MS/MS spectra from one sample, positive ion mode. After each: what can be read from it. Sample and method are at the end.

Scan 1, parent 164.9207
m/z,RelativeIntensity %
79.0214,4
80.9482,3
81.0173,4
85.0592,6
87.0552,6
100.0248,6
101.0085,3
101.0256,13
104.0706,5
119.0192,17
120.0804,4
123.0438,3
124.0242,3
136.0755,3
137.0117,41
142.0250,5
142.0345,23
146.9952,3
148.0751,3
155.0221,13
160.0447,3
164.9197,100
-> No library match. Formula: undetermined. Observed at 43 s.

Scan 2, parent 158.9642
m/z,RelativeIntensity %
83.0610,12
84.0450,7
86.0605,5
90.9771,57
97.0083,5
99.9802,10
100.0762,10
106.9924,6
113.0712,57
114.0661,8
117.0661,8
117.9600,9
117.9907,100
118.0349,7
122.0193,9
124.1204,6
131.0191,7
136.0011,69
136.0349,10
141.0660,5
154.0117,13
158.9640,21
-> Reads as nickel adduct ion (NiC4H7NS+). Observed at 43 s.

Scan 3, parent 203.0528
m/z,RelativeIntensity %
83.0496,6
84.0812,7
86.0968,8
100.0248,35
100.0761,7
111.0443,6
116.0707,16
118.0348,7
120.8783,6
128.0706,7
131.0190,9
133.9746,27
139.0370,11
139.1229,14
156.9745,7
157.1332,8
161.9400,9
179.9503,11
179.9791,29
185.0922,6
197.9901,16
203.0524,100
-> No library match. Formula: undetermined. Neutral losses: CH2O2 + H2O to 139.0370. Observed at 45 s.

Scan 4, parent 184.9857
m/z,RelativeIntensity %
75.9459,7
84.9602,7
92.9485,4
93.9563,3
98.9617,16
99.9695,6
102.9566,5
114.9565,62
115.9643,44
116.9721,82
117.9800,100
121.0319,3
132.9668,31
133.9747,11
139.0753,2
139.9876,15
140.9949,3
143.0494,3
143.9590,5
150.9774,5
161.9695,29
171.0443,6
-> Likely inorganic or metal-containing ion. Observed at 46 s.

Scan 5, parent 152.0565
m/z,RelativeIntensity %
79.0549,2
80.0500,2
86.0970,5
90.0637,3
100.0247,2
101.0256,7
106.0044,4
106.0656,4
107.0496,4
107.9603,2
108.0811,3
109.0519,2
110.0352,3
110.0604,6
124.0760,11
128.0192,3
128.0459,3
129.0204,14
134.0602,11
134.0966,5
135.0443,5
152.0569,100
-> Tentative composition C5H6N5O+. This scan alone may not settle the call. Observed at 52 s.

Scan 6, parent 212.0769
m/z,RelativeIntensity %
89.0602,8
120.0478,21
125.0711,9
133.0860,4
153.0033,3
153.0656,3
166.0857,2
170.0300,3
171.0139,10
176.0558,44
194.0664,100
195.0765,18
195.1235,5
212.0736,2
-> Tentative composition C6H14NO7+. This ion alone may not settle the call. Observed at 53 s.
Peak formulas, by exact mass: 89.0602 C4H9O2+ (C2H5NO5 lost); 176.0558 C6H10NO5+ (2 H2O lost); 194.0664 C6H12NO6+ (H2O lost)

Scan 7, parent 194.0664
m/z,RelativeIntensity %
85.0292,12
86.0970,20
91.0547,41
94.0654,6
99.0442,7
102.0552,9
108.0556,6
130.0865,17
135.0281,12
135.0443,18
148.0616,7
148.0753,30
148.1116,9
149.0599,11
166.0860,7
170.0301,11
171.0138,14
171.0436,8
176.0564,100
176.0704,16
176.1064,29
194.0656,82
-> Likely formula C6H11NO6 ([M+H]+, ion C6H12NO6+). Observed at 53 s.

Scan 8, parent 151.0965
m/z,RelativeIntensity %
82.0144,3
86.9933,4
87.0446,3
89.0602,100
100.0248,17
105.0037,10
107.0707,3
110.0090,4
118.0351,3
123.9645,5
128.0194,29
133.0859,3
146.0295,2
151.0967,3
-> [M+H]+ of C6H14O4, probably Triethylene glycol, OCCOCCOCCO. Likely class: Organooxygen compounds. Observed at 55 s.
Peak formulas, by exact mass: 89.0602 C4H9O2+ (*CCOCCO); 151.0967 C6H15O4+ precursor
Possible structures for C6H14O4 [M+H]+ (probability): 0.80 Triethylene glycol, OCCOCCOCCO; 0.20 none of these

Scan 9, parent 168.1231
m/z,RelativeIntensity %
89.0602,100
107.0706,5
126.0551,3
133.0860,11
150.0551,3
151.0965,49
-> [M+NH4]+ of C6H14O4, probably Triethylene glycol, OCCOCCOCCO. Likely class: Organooxygen compounds. Observed at 57 s.
Peak formulas, by exact mass: 89.0602 C4H9O2+ (*CCOCCO); 107.0706 C4H11O3+ (*OCCOCCO); 133.0860 C6H13O3+ (H2O + NH3 lost); 151.0965 C6H15O4+ (NH3 lost)
Possible structures for C6H14O4 [M+NH4]+ (probability): 0.81 Triethylene glycol, OCCOCCOCCO; 0.19 none of these

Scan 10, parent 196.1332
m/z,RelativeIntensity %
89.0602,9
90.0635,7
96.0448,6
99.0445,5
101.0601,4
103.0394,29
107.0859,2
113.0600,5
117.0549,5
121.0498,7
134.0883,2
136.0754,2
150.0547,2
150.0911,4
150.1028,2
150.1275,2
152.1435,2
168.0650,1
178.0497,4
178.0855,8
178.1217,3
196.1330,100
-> The ion is C11H18NO2+. Observed at 62 s.

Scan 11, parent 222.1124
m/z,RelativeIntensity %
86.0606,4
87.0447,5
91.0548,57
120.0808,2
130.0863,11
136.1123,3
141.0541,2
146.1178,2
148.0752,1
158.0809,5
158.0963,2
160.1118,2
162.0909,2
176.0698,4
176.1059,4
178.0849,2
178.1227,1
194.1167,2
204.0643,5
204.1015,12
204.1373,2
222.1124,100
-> Likely formula C12H15NO3 ([M+H]+, ion C12H16NO3+). Observed at 62 s.
Peak formulas, by exact mass: 86.0606 C4H8NO+ (C8H8O2 lost); 87.0447 C4H7O2+ (C8H9NO lost); 91.0548 C7H7+ (C5H9NO3 lost); 130.0863 C6H12NO2+ (C6H4O lost); 136.1123 C9H14N+ (C3H2O3 lost); 158.0809 C7H12NO3+ (C5H4 lost); 204.1015 C12H14NO2+ (H2O lost); 222.1124 C12H16NO3+ precursor

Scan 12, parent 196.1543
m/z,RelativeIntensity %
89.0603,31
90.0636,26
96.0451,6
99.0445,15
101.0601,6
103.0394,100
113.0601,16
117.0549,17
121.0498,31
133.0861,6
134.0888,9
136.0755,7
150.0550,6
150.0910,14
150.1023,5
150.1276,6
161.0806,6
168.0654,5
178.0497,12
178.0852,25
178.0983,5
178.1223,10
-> Tentative composition C8H22NO4+. The call may need more than this one scan. Observed at 63 s.

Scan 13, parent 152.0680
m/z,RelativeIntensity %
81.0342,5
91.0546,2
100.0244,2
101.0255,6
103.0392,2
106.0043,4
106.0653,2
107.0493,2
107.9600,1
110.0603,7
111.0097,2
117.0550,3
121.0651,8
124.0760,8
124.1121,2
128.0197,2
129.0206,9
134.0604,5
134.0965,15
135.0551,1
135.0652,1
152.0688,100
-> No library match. Formula: undetermined. Fragments with one fitting formula: 110.0603 C6H8NO+. Observed at 65 s.

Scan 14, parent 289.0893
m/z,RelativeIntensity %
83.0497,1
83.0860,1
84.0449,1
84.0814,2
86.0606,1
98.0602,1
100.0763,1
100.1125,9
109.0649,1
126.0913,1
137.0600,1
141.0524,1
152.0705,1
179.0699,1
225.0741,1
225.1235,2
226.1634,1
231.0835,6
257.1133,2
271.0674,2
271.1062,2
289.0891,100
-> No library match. Formula: undetermined. Neutral losses: CH2O2 + H2O to 225.0741. Fragments with one fitting formula: 152.0705 C8H10NO2+, 137.0600 C8H9O2+, 126.0913 C7H12NO+, 109.0649 C7H9O+, 98.0602 C5H8NO+, 86.0606 C4H8NO+, 84.0814 C5H10N+, 84.0449 C4H6NO+, 83.0860 C6H11+, 83.0497 C5H7O+. Possible markers: 84.0814 (lysine or pipecolate immonium), 84.0449 (glutamate or glutamine fragment). Observed at 69 s.

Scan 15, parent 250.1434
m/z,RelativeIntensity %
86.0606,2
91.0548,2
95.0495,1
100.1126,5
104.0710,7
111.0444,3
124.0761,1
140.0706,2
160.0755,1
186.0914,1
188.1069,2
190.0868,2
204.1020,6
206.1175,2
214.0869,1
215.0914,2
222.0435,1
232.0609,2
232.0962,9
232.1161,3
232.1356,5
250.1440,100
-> The ion is C14H20NO3+. Observed at 70 s.
Peak formulas, by exact mass: 86.0606 C4H8NO+ (C10H12O2 lost); 91.0548 C7H7+ (C7H13NO3 lost); 95.0495 C6H7O+ (C8H13NO2 lost); 100.1126 C6H14N+ (C8H6O3 lost); 104.0710 C4H10NO2+ (C10H10O lost); 111.0444 C6H7O2+ (C8H13NO lost); 124.0761 C7H10NO+ (C7H10O2 lost); 140.0706 C7H10NO2+ (C7H10O lost); 160.0755 C10H10NO+ (C4H10O2 lost); 186.0914 C12H12NO+ (C2H8O2 lost); 188.1069 C12H14NO+ (C2H6O2 lost); 190.0868 C11H12NO2+ (C3H8O lost); 204.1020 C12H14NO2+ (C2H6O lost); 206.1175 C12H16NO2+ (C2H4O lost); 250.1440 C14H20NO3+ precursor

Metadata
Source given for the study: environmental samples
Mass spectrometer: Q Exactive
Preparation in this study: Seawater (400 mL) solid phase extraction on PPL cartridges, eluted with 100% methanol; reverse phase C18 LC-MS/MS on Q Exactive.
Setting: nearshore
Extract: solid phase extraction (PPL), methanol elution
Method: C18 reverse phase, Q Exactive
Material: seawater dissolved organic matter
Depth (m): 11
Study: DOM samples from Aruba 2019
